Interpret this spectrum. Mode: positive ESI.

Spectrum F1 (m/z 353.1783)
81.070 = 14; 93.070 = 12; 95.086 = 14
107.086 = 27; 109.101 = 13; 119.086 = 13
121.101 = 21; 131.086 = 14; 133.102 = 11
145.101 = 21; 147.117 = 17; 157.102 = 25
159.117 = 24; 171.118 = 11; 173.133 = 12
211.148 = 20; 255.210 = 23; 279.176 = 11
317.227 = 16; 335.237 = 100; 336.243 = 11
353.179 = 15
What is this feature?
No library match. No confident formula. Small ions: 159.117 C12H15+, 157.102 C12H13+, 147.117 C11H15+, 145.101 C11H13+, 131.086 C10H11+, 121.101 C9H13+, 107.086 C8H11+, 81.070 C6H9+. Eluted at 4.8 min.

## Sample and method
Species: Rattus norvegicus
MS platform: Q Exactive
Preparation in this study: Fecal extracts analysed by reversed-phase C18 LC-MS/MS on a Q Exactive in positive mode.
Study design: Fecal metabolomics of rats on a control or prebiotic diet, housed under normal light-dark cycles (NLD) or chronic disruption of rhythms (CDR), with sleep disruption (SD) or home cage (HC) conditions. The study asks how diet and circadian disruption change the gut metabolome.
Treatment: prebiotic diet
Material: feces
Setting: chronic disruption of rhythms
Data set: ONR Primary - Rat - fecal
Keywords: ONR, Stool, metabolomics, sleep, GNPS
MassIVE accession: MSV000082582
